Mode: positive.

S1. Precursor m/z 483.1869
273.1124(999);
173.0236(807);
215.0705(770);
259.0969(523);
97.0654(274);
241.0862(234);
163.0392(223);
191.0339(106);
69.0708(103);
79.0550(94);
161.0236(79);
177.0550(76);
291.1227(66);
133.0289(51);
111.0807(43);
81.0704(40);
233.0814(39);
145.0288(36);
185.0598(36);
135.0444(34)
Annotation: Ion C23H31O11+, likely [M+H]+ of C23H30O11; structure open. CE 27.5.
Peaks:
69.0708 C5H9+
79.0550 C6H7+
81.0704 C6H9+
97.0654 C6H9O+
111.0807 C7H11O+
133.0289 C8H5O2+
161.0236 C9H5O3+
163.0392 C9H7O3+
177.0550 C10H9O3+
191.0339 C10H7O4+
215.0705 C13H11O3+
241.0862 C15H13O3+
259.0969 C15H15O4+
273.1124 C16H17O4+
291.1227 C16H19O5+

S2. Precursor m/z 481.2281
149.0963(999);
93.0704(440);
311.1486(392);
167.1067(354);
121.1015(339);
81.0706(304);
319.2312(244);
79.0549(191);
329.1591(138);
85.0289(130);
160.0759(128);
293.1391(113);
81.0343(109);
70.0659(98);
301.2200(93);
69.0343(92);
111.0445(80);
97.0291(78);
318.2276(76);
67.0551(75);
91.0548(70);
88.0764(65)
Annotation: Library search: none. No confident formula. Small ions: 149.0963 C10H13O+, 121.1015 C9H13+, 111.0445 C6H7O2+, 97.0291 C5H5O2+, 93.0704 C7H9+, 91.0548 C7H7+, 88.0764 C4H10NO+, 85.0289 C4H5O2+, 81.0706 C6H9+, 81.0343 C5H5O+, 79.0549 C6H7+. CE 27.5.

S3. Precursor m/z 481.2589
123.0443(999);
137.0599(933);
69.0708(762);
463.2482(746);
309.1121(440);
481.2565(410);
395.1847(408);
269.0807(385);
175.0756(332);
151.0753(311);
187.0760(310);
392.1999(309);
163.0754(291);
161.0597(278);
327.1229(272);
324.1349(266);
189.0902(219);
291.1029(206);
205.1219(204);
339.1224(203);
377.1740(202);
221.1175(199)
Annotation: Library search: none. No confident formula. Precursor loses H2O to 463.2482. Small ions: 123.0443 C7H7O2+. CE 27.5.

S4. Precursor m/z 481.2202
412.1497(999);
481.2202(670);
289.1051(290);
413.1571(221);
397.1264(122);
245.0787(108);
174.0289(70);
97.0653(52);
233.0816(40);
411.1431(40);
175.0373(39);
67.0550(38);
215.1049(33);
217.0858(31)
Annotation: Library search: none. Ranked ion formulas (unconfirmed): C21H38O10P+, score 0.43; C26H34NaO7+, score 0.22. Precursor loses C5H8 to 413.1571. Small ions: 97.0653 C6H9O+. CE 27.5.

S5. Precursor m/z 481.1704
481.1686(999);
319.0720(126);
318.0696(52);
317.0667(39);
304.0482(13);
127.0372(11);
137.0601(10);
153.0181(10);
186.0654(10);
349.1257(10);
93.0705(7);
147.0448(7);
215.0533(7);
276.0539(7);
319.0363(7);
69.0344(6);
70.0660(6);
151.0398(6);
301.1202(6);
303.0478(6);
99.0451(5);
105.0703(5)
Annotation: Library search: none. No confident formula. Small ions: 137.0601 C8H9O2+, 93.0705 C7H9+. CE 27.5.

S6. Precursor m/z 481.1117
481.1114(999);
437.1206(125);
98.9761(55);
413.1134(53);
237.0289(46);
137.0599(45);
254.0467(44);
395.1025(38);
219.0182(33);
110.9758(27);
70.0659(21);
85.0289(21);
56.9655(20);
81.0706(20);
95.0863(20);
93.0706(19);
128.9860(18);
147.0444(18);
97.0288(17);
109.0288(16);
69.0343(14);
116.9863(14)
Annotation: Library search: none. No confident formula. Small ions: 109.0288 C6H5O2+, 97.0288 C5H5O2+, 95.0863 C7H11+, 93.0706 C7H9+, 85.0289 C4H5O2+, 81.0706 C6H9+. CE 27.5.

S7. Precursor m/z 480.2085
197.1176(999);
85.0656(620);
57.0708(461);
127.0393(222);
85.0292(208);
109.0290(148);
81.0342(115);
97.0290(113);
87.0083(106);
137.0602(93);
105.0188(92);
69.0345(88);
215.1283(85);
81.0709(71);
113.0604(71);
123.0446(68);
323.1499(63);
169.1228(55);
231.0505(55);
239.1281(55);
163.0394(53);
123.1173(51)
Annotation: Ion formula probably C20H34NO12+. CE 27.5.
Peaks:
57.0708 C4H9+
69.0345 C4H5O+
81.0342 C5H5O+
81.0709 C6H9+
85.0292 C4H5O2+
85.0656 C5H9O+
87.0083 C3H3O3+
97.0290 C5H5O2+
105.0188 C3H5O4+
109.0290 C6H5O2+
113.0604 C6H9O2+
123.0446 C7H7O2+
123.1173 C9H15+
127.0393 C6H7O3+
137.0602 C8H9O2+
163.0394 C9H7O3+
169.1228 C10H17O2+
197.1176 C11H17O3+
215.1283 C11H19O4+
231.0505 C9H11O7+
239.1281 C13H19O4+
323.1499 C17H23O6+

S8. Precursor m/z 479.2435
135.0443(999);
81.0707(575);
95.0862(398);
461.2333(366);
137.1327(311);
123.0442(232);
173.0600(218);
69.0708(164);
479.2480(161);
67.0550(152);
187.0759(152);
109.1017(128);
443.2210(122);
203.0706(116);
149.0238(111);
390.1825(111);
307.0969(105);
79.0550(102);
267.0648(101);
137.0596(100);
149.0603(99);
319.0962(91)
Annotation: Ion formula probably C29H35O6+. CE 27.5.
Peaks:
67.0550 C5H7+
69.0708 C5H9+
79.0550 C6H7+
81.0707 C6H9+
95.0862 C7H11+
109.1017 C8H13+
123.0442 C7H7O2+
135.0443 C8H7O2+
137.0596 C8H9O2+
137.1327 C10H17+
149.0238 C8H5O3+
149.0603 C9H9O2+
173.0600 C11H9O2+
187.0759 C12H11O2+
203.0706 C12H11O3+
307.0969 C19H15O4+
319.0962 C20H15O4+
390.1825 C25H26O4+•
461.2333 C29H33O5+ (loss of H2O)
479.2480 C29H35O6+ (precursor)

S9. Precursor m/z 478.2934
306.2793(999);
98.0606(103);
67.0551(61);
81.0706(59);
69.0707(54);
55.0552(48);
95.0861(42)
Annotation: [M+H]+ of C23H44NO7P; probably GP-NAE 18:2, CCCCCC=CCC=CCCCCCCCC(=O)NCCOP(=O)(O)OCC(O)CO or a near isomer. CE 27.5.
Candidates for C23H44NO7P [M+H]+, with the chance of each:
GP-NAE 18:2, CCCCCC=CCC=CCCCCCCCC(=O)NCCOP(=O)(O)OCC(O)CO: 0.74
something else: 0.26
Peaks:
55.0552 C4H7+
67.0551 C5H7+
69.0707 C5H9+
81.0706 C6H9+
95.0861 C7H11+
98.0606 C5H8NO+
306.2793 C20H36NO+

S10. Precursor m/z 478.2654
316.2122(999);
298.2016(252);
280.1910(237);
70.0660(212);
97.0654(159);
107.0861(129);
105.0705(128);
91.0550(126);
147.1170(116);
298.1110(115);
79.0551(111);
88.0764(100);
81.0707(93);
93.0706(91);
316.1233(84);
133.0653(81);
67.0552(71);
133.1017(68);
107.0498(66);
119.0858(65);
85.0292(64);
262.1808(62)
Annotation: Ion C22H40NO10+, likely [M+H]+ of C22H39NO10; structure open. CE 27.5.
Peaks:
67.0552 C5H7+
70.0660 C4H8N+
79.0551 C6H7+
81.0707 C6H9+
85.0292 C4H5O2+
88.0764 C4H10NO+
91.0550 C7H7+
93.0706 C7H9+
97.0654 C6H9O+
105.0705 C8H9+
107.0498 C7H7O+
107.0861 C8H11+
119.0858 C9H11+
133.0653 C9H9O+
133.1017 C10H13+
147.1170 C11H15+
262.1808 C16H24NO2+
280.1910 C16H26NO3+
298.2016 C16H28NO4+
316.2122 C16H30NO5+

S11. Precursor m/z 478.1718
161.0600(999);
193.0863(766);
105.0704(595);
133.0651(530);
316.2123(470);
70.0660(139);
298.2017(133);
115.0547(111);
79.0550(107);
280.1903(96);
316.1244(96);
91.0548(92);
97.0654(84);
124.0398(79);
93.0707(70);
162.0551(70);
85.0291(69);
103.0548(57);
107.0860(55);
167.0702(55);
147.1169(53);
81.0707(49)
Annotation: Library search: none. No confident formula. Small ions: 147.1169 C11H15+, 124.0398 C6H6NO2+, 115.0547 C9H7+, 107.0860 C8H11+, 105.0704 C8H9+, 103.0548 C8H7+, 97.0654 C6H9O+, 91.0548 C7H7+, 85.0291 C4H5O2+. CE 27.5.

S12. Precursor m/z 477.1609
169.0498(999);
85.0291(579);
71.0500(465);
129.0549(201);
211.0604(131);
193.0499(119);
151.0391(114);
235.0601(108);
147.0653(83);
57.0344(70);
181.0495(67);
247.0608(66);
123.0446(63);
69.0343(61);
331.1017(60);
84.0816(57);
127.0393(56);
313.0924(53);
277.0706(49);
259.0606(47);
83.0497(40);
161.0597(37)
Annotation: Ion C20H29O13+, likely [M+H]+ of C20H28O13; structure open. Likely class: Organooxygen compounds. CE 27.5.
Candidates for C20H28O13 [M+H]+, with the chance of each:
CC(=O)c1c(O)cc(OC2OC(CO)C(O)C(O)C2OC2OC(C)C(O)C(O)C2O)cc1O: 0.11
CC(=O)c1c(O)cc(OC2OC(COC3OC(C)C(O)C(O)C3O)C(O)C(O)C2O)cc1O (in silico): 0.09
something else: 0.80
Peaks:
57.0344 C3H5O+
69.0343 C4H5O+
71.0500 C4H7O+
83.0497 C5H7O+
85.0291 C4H5O2+
123.0446 C7H7O2+
127.0393 C6H7O3+
129.0549 C6H9O3+
147.0653 C6H11O4+
151.0391 C8H7O3+
169.0498 C8H9O4+
181.0495 C9H9O4+
193.0499 C10H9O4+
211.0604 C10H11O5+
235.0601 C12H11O5+
247.0608 C13H11O5+
259.0606 C14H11O5+
313.0924 C14H17O8+

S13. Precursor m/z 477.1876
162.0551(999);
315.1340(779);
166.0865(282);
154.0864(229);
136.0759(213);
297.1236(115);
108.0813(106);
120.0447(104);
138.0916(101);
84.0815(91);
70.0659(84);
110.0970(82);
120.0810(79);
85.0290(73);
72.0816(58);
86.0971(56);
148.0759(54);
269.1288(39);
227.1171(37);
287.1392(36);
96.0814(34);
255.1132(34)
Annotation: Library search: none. Ranked ion formulas (unconfirmed): C23H29N2O9+, score 0.39. Precursor loses C6H12O6 to 297.1236. Small ions: 154.0864 C8H12NO2+, 138.0916 C8H12NO+, 136.0759 C8H10NO+, 120.0810 C8H10N+, 110.0970 C7H12N+, 108.0813 C7H10N+, 86.0971 C5H12N+, 85.0290 C4H5O2+, 84.0815 C5H10N+. CE 27.5.

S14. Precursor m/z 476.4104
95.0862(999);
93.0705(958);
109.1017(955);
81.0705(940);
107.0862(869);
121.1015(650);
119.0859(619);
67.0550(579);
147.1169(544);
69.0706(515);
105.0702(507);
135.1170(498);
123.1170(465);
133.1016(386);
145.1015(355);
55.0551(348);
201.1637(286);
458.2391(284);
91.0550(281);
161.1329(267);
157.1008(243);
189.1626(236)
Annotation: Ion C30H54NO3+, likely [M+NH4]+ of C30H50O3; structure open. CE 27.5.
Peaks:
55.0551 C4H7+
67.0550 C5H7+
69.0706 C5H9+
81.0705 C6H9+
91.0550 C7H7+
93.0705 C7H9+
95.0862 C7H11+
105.0702 C8H9+
107.0862 C8H11+
109.1017 C8H13+
119.0859 C9H11+
121.1015 C9H13+
123.1170 C9H15+
133.1016 C10H13+
135.1170 C10H15+
145.1015 C11H13+
147.1169 C11H15+
157.1008 C12H13+
161.1329 C12H17+
201.1637 C15H21+

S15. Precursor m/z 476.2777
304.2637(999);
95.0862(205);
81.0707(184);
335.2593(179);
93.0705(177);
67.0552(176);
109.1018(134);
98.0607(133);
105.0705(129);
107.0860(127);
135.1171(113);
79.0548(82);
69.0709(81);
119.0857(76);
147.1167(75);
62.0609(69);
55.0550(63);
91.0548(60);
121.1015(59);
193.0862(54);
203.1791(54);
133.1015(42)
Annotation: [M+H]+ of C23H42NO7P; a weak lead is GP-NAE 18:3, CCC=CCC=CCC=CCCCCCCCC(=O)NCCOP(=O)(O)OCC(O)CO or something close to it. CE 27.5.
Candidates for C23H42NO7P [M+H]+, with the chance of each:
GP-NAE 18:3, CCC=CCC=CCC=CCCCCCCCC(=O)NCCOP(=O)(O)OCC(O)CO: 0.69
something else: 0.31
Peaks:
55.0550 C4H7+
62.0609 C2H8NO+
67.0552 C5H7+
69.0709 C5H9+
79.0548 C6H7+
81.0707 C6H9+
91.0548 C7H7+
93.0705 C7H9+
95.0862 C7H11+
98.0607 C5H8NO+
105.0705 C8H9+
107.0860 C8H11+
109.1018 C8H13+
119.0857 C9H11+
121.1015 C9H13+
133.1015 C10H13+
135.1171 C10H15+
147.1167 C11H15+
193.0862 C11H13O3+
203.1791 C15H23+
304.2637 C20H34NO+
335.2593 C21H35O3+

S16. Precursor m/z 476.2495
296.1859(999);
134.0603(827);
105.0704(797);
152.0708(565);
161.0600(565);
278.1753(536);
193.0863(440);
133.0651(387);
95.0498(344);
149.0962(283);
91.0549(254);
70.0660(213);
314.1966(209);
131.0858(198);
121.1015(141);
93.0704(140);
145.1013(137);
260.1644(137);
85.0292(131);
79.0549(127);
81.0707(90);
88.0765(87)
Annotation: Ion C22H38NO10+, likely [M+H]+ of C22H37NO10; structure open. CE 27.5.
Peaks:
70.0660 C4H8N+
79.0549 C6H7+
81.0707 C6H9+
85.0292 C4H5O2+
88.0765 C4H10NO+
91.0549 C7H7+
93.0704 C7H9+
95.0498 C6H7O+
105.0704 C8H9+
121.1015 C9H13+
131.0858 C10H11+
133.0651 C9H9O+
134.0603 C8H8NO+
145.1013 C11H13+
149.0962 C10H13O+
152.0708 C8H10NO2+
161.0600 C10H9O2+
193.0863 C11H13O3+
260.1644 C16H22NO2+
278.1753 C16H24NO3+
296.1859 C16H26NO4+
314.1966 C16H28NO5+

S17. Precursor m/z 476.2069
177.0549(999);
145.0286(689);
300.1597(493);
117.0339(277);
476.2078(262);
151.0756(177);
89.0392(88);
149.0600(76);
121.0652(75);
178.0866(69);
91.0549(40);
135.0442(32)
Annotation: Ion formula probably C28H30NO6+. CE 27.5.
Candidates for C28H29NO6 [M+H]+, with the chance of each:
COc1ccc(-c2c3c(cc(OC)c2OC)CCN(C(=O)C=Cc2ccc(O)c(OC)c2)C3)cc1: 0.11
something else: 0.89
Peaks:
89.0392 C7H5+
91.0549 C7H7+
117.0339 C8H5O+
121.0652 C8H9O+
145.0286 C9H5O2+
149.0600 C9H9O2+
151.0756 C9H11O2+
177.0549 C10H9O3+
178.0866 C10H12NO2+
300.1597 C18H22NO3+
476.2078 C28H30NO6+ (precursor)

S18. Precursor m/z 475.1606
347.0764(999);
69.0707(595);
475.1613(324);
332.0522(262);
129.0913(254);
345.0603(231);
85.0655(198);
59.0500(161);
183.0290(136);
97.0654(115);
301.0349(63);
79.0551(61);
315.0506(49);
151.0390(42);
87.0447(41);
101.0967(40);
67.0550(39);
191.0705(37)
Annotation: Ion C24H27O10+, likely [M+H]+ of C24H26O10; structure open. CE 27.5.
Peaks:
59.0500 C3H7O+
69.0707 C5H9+
79.0551 C6H7+
85.0655 C5H9O+
87.0447 C4H7O2+
97.0654 C6H9O+
101.0967 C6H13O+
129.0913 C7H13O2+
151.0390 C8H7O3+
183.0290 C8H7O5+
301.0349 C15H9O7+
315.0506 C16H11O7+
345.0603 C17H13O8+
347.0764 C17H15O8+
475.1613 C24H27O10+ (precursor)

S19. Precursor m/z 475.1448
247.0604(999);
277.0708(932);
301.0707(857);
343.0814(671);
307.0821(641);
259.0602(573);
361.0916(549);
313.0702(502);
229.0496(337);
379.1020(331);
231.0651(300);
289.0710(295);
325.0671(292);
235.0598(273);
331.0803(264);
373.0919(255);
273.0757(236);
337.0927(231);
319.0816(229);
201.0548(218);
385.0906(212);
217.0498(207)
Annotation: [M+H]+ of C20H26O13; a weak lead is CC(=O)c1c(O)c(C2OC(CO)C(O)C(O)C2O)c(O)c2c1OC1(C2)OC(CO)C(O)C1O or something close to it. CE 27.5.
Candidates, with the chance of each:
CC(=O)c1c(O)c(C2OC(CO)C(O)C(O)C2O)c(O)c2c1OC1(C2)OC(CO)C(O)C1O as [M+H]+: 0.29
CC(=O)c1c(O)c(C2OC(CO)C(O)C(O)C2O)c(O)c(C2OC(CO)C(O)C(O)C2O)c1O as [M+H-H2O]+: 0.17
something else: 0.54
Peaks:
201.0548 C12H9O3+
217.0498 C12H9O4+
229.0496 C13H9O4+
231.0651 C13H11O4+
235.0598 C12H11O5+
247.0604 C13H11O5+
259.0602 C14H11O5+
277.0708 C14H13O6+
307.0821 C15H15O7+
337.0927 C16H17O8+
343.0814 C18H15O7+
361.0916 C18H17O8+
373.0919 C19H17O8+

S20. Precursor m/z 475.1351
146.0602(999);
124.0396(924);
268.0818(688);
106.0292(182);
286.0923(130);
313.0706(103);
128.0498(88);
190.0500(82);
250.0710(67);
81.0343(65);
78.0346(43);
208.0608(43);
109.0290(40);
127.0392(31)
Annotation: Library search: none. Ranked ion formulas (unconfirmed): C22H23N2O10+, score 0.63. If right, neutral C22H22N2O10, [M+H]+. If C22H23N2O10+: main product ions: 313.0706 C17H13O6+, 286.0923 C12H16NO7+, 268.0818 C12H14NO6+, 250.0710 C12H12NO5+, 208.0608 C10H10NO4+, 190.0500 C10H8NO3+, 146.0602 C9H8NO+, 128.0498 C9H6N+, 124.0396 C6H6NO2+, 109.0290 C6H5O2+, 106.0292 C6H4NO+, 81.0343 C5H5O+, 78.0346 C5H4N+. CE 27.5.

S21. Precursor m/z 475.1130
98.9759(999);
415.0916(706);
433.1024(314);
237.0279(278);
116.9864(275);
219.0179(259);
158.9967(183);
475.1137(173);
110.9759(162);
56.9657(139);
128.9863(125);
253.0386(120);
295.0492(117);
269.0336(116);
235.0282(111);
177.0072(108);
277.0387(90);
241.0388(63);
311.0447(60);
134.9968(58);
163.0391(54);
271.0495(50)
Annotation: Likely calcium adduct ion: CaC18H27O12+. CE 27.5.

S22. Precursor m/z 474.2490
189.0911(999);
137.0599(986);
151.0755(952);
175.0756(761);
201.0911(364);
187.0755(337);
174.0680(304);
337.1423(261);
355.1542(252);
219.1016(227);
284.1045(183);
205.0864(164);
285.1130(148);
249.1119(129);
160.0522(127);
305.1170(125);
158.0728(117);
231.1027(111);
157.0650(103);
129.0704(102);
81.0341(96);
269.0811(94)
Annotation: Ion C26H36NO7+, likely [M+NH4]+ of C26H32O7; structure open. CE 27.5.
Peaks:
81.0341 C5H5O+
129.0704 C10H9+
137.0599 C8H9O2+
151.0755 C9H11O2+
157.0650 C11H9O+
158.0728 C11H10O+•
160.0522 C10H8O2+•
174.0680 C11H10O2+•
175.0756 C11H11O2+
187.0755 C12H11O2+
189.0911 C12H13O2+
201.0911 C13H13O2+
205.0864 C12H13O3+
219.1016 C13H15O3+
231.1027 C14H15O3+
249.1119 C14H17O4+
269.0811 C16H13O4+
284.1045 C17H16O4+•
285.1130 C17H17O4+
355.1542 C21H23O5+

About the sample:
Species named by the depositors: Zanthoxylum armatum
Mass spectrometer: Q Exactive
Project: Reference metabolome of Zanthoxylum armatum, several tissues, redundant spectra removed
